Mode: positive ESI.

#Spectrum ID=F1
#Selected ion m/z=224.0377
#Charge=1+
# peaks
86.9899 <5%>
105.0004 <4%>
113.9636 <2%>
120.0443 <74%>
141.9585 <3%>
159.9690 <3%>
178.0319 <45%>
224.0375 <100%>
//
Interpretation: Losses from the precursor: CH2O2 to 178.0319. Tentatively Dihydroaeruginoic acid, O=C(O)C1CSC(c2ccccc2O)=N1 (C10H9NO3S, [M+H]+). Retention time: 4.3 min.
Structure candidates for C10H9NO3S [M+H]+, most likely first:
- Dihydroaeruginoic acid, O=C(O)C1CSC(c2ccccc2O)=N1, p=0.55
- none of these, p=0.45

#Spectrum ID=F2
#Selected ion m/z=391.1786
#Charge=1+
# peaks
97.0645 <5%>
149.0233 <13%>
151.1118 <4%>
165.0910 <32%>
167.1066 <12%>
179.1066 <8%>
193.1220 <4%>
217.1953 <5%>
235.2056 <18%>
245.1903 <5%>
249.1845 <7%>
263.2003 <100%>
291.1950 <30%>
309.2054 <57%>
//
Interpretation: Formula candidates: C18H31O7S+ (score 0.21, explains 100%). Retention time: 4.3 min.

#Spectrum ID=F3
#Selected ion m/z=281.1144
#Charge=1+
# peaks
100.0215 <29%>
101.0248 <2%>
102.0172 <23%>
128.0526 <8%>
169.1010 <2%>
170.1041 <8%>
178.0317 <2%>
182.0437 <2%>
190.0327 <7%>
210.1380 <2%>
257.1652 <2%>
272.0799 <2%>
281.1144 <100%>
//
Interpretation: Ion formula C16H18NaO3+; adduct and structure open. Another ion of the same compound would help confirm this. Retention time: 4.3 min.

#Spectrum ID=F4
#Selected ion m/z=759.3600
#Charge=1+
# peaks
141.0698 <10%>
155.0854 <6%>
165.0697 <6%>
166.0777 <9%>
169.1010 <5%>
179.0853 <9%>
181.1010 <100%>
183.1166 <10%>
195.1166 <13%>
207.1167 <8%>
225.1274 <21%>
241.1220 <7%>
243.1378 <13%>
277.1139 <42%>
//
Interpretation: Small ions: 155.0854 C12H11+, 141.0698 C11H9+. Retention time: 4.3 min.

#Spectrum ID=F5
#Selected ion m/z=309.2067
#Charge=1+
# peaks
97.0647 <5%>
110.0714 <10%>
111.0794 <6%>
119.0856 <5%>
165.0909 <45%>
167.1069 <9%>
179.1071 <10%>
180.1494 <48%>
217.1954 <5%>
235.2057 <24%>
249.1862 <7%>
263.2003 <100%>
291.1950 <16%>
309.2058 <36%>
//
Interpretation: Losses from the precursor: H2O to 291.1950, CH2O2 to 263.2003, C2H2O3 to 235.2057. Ion formula probably C18H29O4+. Retention time: 4.4 min.

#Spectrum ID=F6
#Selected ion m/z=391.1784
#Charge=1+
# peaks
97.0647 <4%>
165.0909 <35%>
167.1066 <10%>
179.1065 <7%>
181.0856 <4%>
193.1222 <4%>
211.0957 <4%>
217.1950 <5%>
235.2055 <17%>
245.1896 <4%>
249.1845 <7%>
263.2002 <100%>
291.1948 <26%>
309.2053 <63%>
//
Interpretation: Formula candidates: C18H31O7S+ (score 0.20, explains 100%). Retention time: 4.4 min.

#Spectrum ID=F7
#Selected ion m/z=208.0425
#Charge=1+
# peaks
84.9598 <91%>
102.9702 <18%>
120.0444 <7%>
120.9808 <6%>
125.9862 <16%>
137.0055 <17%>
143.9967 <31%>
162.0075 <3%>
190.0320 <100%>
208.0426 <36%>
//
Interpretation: Losses from the precursor: H2O to 190.0320. Fragments: 190.0320 C10H8NOS+, 137.0055 C7H5OS+, 120.0444 C7H6NO+. Tentatively Aeruginol, OCc1csc(-c2ccccc2O)n1 or a related isomer (C10H9NO2S, [M+H]+). Much of the strong signal is not assigned to this ion. Retention time: 4.4 min.

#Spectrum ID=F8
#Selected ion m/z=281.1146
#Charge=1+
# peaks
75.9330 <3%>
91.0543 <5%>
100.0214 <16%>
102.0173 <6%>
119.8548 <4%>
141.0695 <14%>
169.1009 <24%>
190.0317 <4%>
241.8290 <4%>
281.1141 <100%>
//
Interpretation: Ion C16H18NaO3+, likely [M+Na]+ of C16H18O3; structure open. Another ion of the same compound would help confirm this. Retention time: 4.4 min.

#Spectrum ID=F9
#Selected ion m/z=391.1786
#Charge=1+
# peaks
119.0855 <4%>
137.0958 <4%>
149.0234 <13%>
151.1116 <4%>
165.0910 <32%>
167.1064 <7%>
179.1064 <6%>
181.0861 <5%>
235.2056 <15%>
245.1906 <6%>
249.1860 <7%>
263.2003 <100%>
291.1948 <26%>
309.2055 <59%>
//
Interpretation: Formula candidates: C18H31O7S+ (score 0.24, explains 96%). Retention time: 4.5 min.

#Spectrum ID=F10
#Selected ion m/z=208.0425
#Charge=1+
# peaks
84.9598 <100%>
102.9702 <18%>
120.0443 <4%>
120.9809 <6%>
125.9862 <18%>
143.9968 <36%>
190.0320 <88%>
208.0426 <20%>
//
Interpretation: Losses from the precursor: H2O to 190.0320. Ion formula C10H10NO2S+; adduct and structure open. Possibly formed in the source. Much of the strong signal is not assigned to this ion. Retention time: 4.5 min.

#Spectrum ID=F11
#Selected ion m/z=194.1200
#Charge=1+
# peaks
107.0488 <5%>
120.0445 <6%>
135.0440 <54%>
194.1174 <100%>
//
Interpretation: Fragments: 135.0440 C8H7O2+, 120.0445 C7H6NO+. Ion C11H16NO2+, likely [M+H]+ of C11H15NO2; structure open. Retention time: 4.5 min.
Structure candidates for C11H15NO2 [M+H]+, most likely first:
- 1,3-Benzodioxolylbutanamine, CCC(N)Cc1ccc2c(c1)OCO2, p=0.04
- CNC(C)Cc1cccc(C(=O)O)c1 (in silico), p=0.03
- 2-phenyl-2-(propan-2-ylamino)acetic acid, CC(C)NC(C(=O)O)c1ccccc1, p=0.03
- none of these, p=0.90

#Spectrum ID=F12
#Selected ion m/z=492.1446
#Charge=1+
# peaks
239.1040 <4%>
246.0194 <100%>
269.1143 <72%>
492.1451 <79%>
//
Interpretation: Formula candidates: C25H27NNaO6S+ (score 0.09, explains 93%). Retention time: 4.5 min.

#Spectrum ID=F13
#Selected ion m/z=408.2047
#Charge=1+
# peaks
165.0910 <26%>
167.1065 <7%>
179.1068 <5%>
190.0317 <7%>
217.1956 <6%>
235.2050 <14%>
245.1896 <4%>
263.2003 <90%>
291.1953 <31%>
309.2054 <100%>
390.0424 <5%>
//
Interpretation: Formula candidates: C18H34NO7S+ (score 0.30, explains 81%). Retention time: 4.5 min.

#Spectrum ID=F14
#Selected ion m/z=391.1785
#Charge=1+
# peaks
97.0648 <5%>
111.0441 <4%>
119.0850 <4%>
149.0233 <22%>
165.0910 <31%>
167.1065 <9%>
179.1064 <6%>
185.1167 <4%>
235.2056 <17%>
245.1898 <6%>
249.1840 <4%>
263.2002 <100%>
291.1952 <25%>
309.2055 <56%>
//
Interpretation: Small ions: 97.0648 C6H9O+. Formula candidates: C18H31O7S+ (score 0.20, explains 100%). Retention time: 4.6 min.

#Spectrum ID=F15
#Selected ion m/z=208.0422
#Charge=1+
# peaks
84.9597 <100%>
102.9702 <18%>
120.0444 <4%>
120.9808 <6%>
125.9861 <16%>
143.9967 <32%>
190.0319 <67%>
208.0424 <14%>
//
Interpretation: Losses from the precursor: H2O to 190.0319. Ion formula C10H10NO2S+; adduct and structure open. Possibly formed in the source. Much of the strong signal is not assigned to this ion. Retention time: 4.6 min.

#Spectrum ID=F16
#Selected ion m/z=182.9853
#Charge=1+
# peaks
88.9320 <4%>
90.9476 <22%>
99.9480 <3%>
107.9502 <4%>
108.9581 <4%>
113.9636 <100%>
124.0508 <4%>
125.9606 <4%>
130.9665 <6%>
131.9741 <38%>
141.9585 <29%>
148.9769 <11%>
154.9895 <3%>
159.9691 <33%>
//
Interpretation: Likely inorganic or metal-containing ion. Retention time: 4.6 min.

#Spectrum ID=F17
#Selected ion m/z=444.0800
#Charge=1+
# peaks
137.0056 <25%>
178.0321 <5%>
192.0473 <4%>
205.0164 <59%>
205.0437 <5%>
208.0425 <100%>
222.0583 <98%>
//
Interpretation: Ion formula probably C21H19ClN3O4S+. Another ion of the same compound would help confirm this. Retention time: 4.6 min.

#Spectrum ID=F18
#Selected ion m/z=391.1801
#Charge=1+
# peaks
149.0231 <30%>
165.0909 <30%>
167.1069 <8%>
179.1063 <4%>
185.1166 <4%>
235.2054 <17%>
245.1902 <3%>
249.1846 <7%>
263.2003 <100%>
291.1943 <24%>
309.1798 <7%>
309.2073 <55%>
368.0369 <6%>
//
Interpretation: Small ions: 167.1069 C10H15O2+. Formula candidates: C19H27N4O3S+ (score 0.17, explains 90%); C18H33O5P2+ (score 0.09, explains 90%). Retention time: 4.7 min.

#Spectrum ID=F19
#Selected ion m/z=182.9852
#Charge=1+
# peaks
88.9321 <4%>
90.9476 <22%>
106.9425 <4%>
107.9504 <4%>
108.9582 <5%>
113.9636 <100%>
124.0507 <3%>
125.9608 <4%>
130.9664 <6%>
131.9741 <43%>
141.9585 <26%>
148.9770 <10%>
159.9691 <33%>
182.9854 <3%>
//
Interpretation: Likely inorganic or metal-containing ion. Retention time: 4.7 min.

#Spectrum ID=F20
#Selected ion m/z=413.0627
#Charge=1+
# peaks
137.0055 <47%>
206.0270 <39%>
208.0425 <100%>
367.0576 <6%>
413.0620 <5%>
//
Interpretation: Likely iron adduct ion: FeC12H23NO11+. Retention time: 4.7 min.

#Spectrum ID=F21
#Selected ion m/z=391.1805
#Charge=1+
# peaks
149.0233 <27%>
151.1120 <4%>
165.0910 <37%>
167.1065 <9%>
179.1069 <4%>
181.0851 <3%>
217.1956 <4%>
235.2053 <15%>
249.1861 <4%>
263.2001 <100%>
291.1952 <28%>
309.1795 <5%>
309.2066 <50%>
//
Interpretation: Formula candidates: C19H27N4O3S+ (score 0.14, explains 91%). Retention time: 4.7 min.

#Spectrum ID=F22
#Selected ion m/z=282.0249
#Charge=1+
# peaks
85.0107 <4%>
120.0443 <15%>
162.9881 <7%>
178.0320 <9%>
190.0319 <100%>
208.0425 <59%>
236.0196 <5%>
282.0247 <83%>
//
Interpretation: Ion C12H12NO3S2+, likely [M+H]+ of C12H11NO3S2; structure open. Retention time: 4.7 min.

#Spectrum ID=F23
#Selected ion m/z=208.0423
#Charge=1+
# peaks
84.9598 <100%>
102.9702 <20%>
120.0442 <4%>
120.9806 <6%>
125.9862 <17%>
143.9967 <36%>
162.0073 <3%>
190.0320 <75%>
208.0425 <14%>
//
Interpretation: Losses from the precursor: H2O to 190.0320. Ion formula C10H10NO2S+; adduct and structure open. Possibly formed in the source. Much of the strong signal is not assigned to this ion. Retention time: 4.7 min.

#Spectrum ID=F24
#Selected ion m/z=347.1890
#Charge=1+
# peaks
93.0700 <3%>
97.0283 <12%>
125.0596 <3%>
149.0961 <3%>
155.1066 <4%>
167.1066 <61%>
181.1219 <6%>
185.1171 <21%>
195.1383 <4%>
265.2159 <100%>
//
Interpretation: Ion formula probably C17H31O5S+. Retention time: 4.8 min.

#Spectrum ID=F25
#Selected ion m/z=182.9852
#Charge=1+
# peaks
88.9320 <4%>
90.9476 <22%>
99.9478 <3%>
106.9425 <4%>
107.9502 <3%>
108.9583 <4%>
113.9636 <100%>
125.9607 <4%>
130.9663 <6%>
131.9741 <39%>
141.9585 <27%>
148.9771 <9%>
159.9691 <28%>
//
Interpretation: Likely inorganic or metal-containing ion. Retention time: 4.8 min.

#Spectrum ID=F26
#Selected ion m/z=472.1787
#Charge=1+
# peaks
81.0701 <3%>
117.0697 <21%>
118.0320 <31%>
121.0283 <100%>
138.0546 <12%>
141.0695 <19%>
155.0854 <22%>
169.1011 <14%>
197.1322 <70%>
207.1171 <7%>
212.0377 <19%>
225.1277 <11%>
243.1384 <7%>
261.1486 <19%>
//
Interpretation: Formula candidates: C25H30NO6S+ (score 0.79, explains 100%). The first would be C25H29NO6S as [M+H]+. Under C25H30NO6S+: peaks explained: 197.1322 C15H17+, 155.0854 C12H11+, 141.0695 C11H9+, 121.0283 C7H5O2+, 118.0320 C4H8NOS+, 117.0697 C9H9+. Retention time: 4.8 min.

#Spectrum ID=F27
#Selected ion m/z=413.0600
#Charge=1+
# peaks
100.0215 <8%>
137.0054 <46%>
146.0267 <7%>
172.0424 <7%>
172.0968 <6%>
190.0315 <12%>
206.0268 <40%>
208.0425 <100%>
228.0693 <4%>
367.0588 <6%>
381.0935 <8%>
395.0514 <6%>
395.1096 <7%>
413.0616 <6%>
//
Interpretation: Likely iron adduct ion: FeC12H23NO11+. Retention time: 4.8 min.

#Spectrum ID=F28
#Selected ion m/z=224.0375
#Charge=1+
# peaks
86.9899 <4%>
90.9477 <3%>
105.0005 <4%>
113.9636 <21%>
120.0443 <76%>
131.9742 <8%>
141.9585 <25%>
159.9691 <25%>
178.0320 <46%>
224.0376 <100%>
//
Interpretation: Losses from the precursor: CH2O2 to 178.0320. Tentatively Dihydroaeruginoic acid, O=C(O)C1CSC(c2ccccc2O)=N1 (C10H9NO3S, [M+H]+). Likely class: Carboxylic acids and derivatives. Retention time: 4.8 min.
Structure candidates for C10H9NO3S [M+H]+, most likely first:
- Dihydroaeruginoic acid, O=C(O)C1CSC(c2ccccc2O)=N1, p=0.66
- O=C(O)C1CSC(c2ccc(O)cc2)=N1, p=0.04
- O=C(O)C1CN=C(c2cccc(O)c2)S1, p=0.04
- O=C(O)C1CN=C(c2ccccc2O)S1, p=0.03
- none of these, p=0.23

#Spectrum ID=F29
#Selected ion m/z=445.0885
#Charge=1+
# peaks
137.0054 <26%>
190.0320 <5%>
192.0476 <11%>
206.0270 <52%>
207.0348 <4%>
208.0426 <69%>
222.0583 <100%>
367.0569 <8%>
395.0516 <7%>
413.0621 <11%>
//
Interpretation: Losses from the precursor: CH4O to 413.0621. Ion formula probably C21H21N2O5S2+. Retention time: 4.8 min.

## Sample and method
Species: Pseudomonas
MS platform: Q Exactive
Fraction: 2
Data set: Fractions Pseudomonas
Tags: Bioactivity guided fractionation
